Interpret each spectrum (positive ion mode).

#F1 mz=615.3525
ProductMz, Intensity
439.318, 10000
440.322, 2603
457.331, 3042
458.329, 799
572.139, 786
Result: C33H52NaO9+; most likely C33H52O9 as [M+Na]+. No structure assigned. Likely class: Steroids and steroid derivatives. Eluted at 6.0 min.
Candidates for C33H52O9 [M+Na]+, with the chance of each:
- C=C1CCC(O)CC1=CC=C1CCCC2(C)C1CCC2C(C)CCC(OC1OC(C(=O)O)C(O)C(O)C1O)C(C)(C)O (10%)
- other (90%)
Assigned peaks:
- 439.318 C27H44NaO3+

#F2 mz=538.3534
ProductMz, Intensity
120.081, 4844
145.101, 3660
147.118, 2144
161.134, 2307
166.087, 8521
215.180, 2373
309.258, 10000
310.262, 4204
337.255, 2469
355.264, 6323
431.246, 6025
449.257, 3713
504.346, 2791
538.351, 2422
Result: C33H48NO5+; most likely C33H47NO5 as [M+H]+. No structure assigned. Likely class: Steroids and steroid derivatives. Eluted at 6.1 min.
Candidates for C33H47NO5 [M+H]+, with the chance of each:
- CC(CCC(=O)NC(Cc1ccccc1)C(=O)O)C1CCC2C3CCC4CC(O)CCC4(C)C3CC(=O)C12C (in silico) (18%)
- other (82%)
Assigned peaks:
- 538.351 precursor
- 449.257 C28H35NO4+•
- 355.264 C24H35O2+
- 309.258 C23H33+
- 215.180 C16H23+
- 166.087 C9H12NO2+
- 147.118 C11H15+
- 145.101 C11H13+
- 120.081 C8H10N+

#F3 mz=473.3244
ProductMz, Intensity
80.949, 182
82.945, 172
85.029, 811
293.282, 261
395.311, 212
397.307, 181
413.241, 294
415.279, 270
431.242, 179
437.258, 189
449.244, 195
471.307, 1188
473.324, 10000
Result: C27H46NaO5+; most likely C27H46O5 as [M+Na]+. No structure assigned. Eluted at 6.2 min.

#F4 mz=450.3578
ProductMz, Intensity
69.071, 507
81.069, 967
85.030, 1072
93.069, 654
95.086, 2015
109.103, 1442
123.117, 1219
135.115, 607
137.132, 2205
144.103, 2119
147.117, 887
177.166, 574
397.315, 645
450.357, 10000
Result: Composition C27H48NO4+; not identified further. Likely class: Steroids and steroid derivatives. This scan alone may not settle the call. Eluted at 6.7 min.
Assigned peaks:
- 450.357 precursor
- 147.117 C11H15+
- 137.132 C10H17+
- 123.117 C9H15+
- 95.086 C7H11+
- 93.069 C7H9+
- 81.069 C6H9+

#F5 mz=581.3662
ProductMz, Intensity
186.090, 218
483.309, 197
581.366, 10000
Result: [M+Na]+ of C30H54O9; best candidate, uncertain: Anapoe-X-114, CC(C)(C)CC(C)(C)c1ccc(OCCOCCOCCOCCOCCOCCOCCOCCO)cc1. Another ion of the same compound would help confirm this. Eluted at 6.8 min.

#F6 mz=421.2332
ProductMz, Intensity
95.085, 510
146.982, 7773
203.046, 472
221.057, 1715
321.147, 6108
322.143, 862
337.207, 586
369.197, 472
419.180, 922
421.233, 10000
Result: Composition C18H39NaO7P+; not identified further. This scan alone may not settle the call. Eluted at 6.9 min.

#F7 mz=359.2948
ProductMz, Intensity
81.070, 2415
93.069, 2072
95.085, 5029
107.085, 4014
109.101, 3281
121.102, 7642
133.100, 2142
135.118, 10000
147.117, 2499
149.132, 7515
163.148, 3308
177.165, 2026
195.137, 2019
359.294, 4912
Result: [M+H-H2O]+ of C24H40O3; best candidate, uncertain: Lithocholic acid, CC(CCC(=O)O)C1CCC2C3CCC4CC(O)CCC4(C)C3CCC12C. Likely class: Steroids and steroid derivatives. Eluted at 7.0 min.
Candidates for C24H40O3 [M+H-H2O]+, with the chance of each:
- Lithocholic acid, CC(CCC(=O)O)C1CCC2C3CCC4CC(O)CCC4(C)C3CCC12C (59%)
- CC(CCC(=O)O)C1CCC2C3CCC4CCCC(O)C4(C)C3CCC12C (4%)
- 7alpha-Hydroxy-5beta-cholan-24-oic Acid, CC(CCC(=O)O)C1CCC2C3C(O)CC4CCCCC4(C)C3CCC12C (3%)
- other (34%)
Assigned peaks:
- 359.294 precursor
- 195.137 C12H19O2+
- 177.165 C13H21+
- 163.148 C12H19+
- 149.132 C11H17+
- 147.117 C11H15+
- 135.118 C10H15+
- 121.102 C9H13+
- 109.101 C8H13+
- 107.085 C8H11+
- 95.085 C7H11+
- 93.069 C7H9+
- 81.070 C6H9+

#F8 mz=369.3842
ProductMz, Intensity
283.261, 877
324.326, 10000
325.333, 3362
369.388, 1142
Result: [M+H]+ of C23H48N2O; probably Stearamidopropyl dimethylamine, CCCCCCCCCCCCCCCCCC(=O)NCCCN(C)C or a near isomer. Likely class: Fatty Acyls. Eluted at 7.3 min.
Candidates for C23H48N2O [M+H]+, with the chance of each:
- Stearamidopropyl dimethylamine, CCCCCCCCCCCCCCCCCC(=O)NCCCN(C)C (80%)
- other (20%)
Assigned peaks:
- 369.388 precursor
- 324.326 C21H42NO+

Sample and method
Organism or sample type: Acinonyx jubatus
Mass spectrometer: maXis
Sample: treatment: pre-transition diet; material: feces; health: healthy
Dataset: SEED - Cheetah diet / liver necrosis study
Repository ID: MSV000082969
